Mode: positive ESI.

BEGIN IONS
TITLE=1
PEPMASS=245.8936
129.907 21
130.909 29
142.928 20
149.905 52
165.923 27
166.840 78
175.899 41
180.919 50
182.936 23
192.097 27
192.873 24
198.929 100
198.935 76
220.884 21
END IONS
Reads as inorganic or metal-containing ion. A better scan would help confirm this. Confidence 0.78. RT 27 s. Collision energy 15.

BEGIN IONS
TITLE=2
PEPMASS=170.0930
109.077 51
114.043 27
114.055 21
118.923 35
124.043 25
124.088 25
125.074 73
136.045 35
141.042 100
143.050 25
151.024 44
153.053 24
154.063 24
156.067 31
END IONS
Losses from the precursor: CH2O2 to 124.088. Composition C7H12N3O2+; not identified further. A better scan would help confirm this. Some main peaks are unassigned, so the spectrum may be mixed. RT 57 s. Collision energy 15.

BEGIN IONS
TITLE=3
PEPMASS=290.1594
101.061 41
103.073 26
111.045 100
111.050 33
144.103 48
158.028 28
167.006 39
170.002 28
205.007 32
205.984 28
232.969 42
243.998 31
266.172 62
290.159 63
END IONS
Losses from the precursor: C6H10O4 to 144.103. Fragments with one fitting formula: 144.103 C7H14NO2+, 101.061 C5H9O2+. RT 64 s. Collision energy 15.

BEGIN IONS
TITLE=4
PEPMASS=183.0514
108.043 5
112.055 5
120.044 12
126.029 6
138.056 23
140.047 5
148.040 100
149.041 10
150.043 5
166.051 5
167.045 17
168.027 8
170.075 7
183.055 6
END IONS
Composition C6H7N4O3+; not identified further. A better scan would help confirm this. Some main peaks are unassigned, so the spectrum may be mixed. RT 85 s. Collision energy 15.

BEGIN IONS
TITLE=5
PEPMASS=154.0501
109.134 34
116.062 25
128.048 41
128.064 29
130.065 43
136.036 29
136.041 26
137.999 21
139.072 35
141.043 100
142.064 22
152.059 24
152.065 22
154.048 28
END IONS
Ion formula probably C7H8NO3+. RT 110 s. Collision energy 15.

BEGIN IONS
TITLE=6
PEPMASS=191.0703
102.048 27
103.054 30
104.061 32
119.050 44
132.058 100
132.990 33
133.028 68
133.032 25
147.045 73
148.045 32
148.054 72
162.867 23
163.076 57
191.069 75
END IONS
Losses from the precursor: CO to 163.076. Peaks explained: 163.076 C10H11O2+, 147.045 C9H7O2+, 133.028 C8H5O2+, 119.050 C8H7O+. Composition C11H11O3+; not identified further. RT 170 s. Collision energy 15.

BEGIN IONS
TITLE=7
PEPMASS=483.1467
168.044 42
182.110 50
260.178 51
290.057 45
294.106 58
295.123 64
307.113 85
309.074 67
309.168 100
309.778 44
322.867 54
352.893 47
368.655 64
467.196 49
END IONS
Losses from the precursor: C6H8O6 to 307.113. Ion formula probably C20H28NaO12+. A better scan would help confirm this. Some main peaks are unassigned, so the spectrum may be mixed. RT 196 s. Collision energy 15.

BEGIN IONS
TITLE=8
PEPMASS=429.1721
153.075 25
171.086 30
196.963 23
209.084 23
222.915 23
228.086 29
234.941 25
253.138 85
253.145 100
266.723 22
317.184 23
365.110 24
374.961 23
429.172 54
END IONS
Losses from the precursor: C6H8O6 to 253.138. Composition C18H30NaO10+; not identified further. A better scan would help confirm this. Some main peaks are unassigned, so the spectrum may be mixed. RT 272 s. Collision energy 15.

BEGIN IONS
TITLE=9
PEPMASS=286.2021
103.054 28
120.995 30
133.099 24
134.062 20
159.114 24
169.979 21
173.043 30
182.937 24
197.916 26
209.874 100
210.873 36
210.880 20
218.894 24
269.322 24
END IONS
Composition C15H28NO4+; not identified further. A better scan would help confirm this. Some main peaks are unassigned, so the spectrum may be mixed. RT 303 s. Collision energy 15.

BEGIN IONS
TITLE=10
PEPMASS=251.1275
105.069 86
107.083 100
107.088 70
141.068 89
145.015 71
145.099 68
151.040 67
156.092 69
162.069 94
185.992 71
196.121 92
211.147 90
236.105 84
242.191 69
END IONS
Losses from the precursor: C6H10O4 to 105.069. Main product ions: 151.040 C8H7O3+, 105.069 C8H9+. Ion formula probably C14H19O4+. Some main peaks are unassigned, so the spectrum may be mixed. RT 362 s. Collision energy 15.

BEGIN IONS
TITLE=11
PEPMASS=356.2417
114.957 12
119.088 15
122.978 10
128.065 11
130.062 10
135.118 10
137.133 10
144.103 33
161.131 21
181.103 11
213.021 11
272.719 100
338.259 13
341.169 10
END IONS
Ion formula probably C19H34NO5+. A better scan would help confirm this. Some main peaks are unassigned, so the spectrum may be mixed. RT 375 s. Collision energy 15.

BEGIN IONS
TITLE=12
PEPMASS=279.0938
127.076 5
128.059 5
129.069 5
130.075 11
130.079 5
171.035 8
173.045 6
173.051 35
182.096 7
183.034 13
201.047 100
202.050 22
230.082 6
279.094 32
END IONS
Losses from the precursor: C6H6 to 201.047. [M+H]+ of C18H15OP; best candidate, uncertain: Triphenylphosphine oxide, O=P(c1ccccc1)(c1ccccc1)c1ccccc1. Likely class: Benzene and substituted derivatives. A better scan would help confirm this. Confidence 0.67. RT 604 s. Collision energy 15.
Candidates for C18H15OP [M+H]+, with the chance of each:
Triphenylphosphine oxide, O=P(c1ccccc1)(c1ccccc1)c1ccccc1 (0.67)
something else (0.33)

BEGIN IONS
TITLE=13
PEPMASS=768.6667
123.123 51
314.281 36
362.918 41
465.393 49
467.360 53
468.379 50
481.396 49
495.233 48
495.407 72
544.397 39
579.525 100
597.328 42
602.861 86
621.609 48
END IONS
No annotation. The spectrum may be mixed. RT 632 s. Collision energy 15.

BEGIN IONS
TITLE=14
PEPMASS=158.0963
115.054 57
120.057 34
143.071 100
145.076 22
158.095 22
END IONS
Ion formula probably C11H12N+. Some main peaks are unassigned, so the spectrum may be mixed. RT 638 s. Collision energy 15.

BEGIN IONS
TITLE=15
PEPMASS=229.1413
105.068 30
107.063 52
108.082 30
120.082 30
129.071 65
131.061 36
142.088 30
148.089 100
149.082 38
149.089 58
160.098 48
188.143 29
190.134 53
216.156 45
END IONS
Fragments with one fitting formula: 120.082 C8H10N+. RT 643 s. Collision energy 15.

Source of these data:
Instrument: Waters SYNAPT G2-S
